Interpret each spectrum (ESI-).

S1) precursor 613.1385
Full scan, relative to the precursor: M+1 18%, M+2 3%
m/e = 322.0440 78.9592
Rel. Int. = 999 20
Likely CMP-N-acetyl-beta-neuraminate, CC(=O)NC1C(O)CC(OP(=O)(O)OCC2OC(n3ccc(N)nc3=O)C(O)C2O)(C(=O)O)OC1C(O)C(O)CO (C20H31N4O16P, [M-H]-). Likely class: Pyrimidine nucleotides. Confidence 0.75. tR 7.5 min.
Possible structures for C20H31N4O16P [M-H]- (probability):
0.75 CMP-N-acetyl-beta-neuraminate, CC(=O)NC1C(O)CC(OP(=O)(O)OCC2OC(n3ccc(N)nc3=O)C(O)C2O)(C(=O)O)OC1C(O)C(O)CO
0.25 other

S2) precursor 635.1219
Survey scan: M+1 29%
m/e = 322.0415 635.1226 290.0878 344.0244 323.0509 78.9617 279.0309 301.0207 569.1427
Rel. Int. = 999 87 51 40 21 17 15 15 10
[M+Na-2H]- of C20H31N4O16P; best candidate, uncertain: CMP-N-acetyl-beta-neuraminate, CC(=O)NC1C(O)CC(OP(=O)(O)OCC2OC(n3ccc(N)nc3=O)C(O)C2O)(C(=O)O)OC1C(O)C(O)CO. Likely class: Pyrimidine nucleotides. Another ion of the same compound would help confirm this. Confidence 0.70. tR 7.5 min.

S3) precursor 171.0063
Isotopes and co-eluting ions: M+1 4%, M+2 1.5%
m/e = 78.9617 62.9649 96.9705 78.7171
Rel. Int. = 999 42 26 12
Composition C3H8O6P-; not identified further. May be an in-source fragment. Some main peaks are unassigned, so the spectrum may be mixed. tR 7.5 min.

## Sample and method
Organism or sample type: Homo sapiens
Instrument: ABI Sciex 6600 TripleTOF
Strain: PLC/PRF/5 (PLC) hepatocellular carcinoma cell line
Genotype: wild type
Material: Cultured cells
Run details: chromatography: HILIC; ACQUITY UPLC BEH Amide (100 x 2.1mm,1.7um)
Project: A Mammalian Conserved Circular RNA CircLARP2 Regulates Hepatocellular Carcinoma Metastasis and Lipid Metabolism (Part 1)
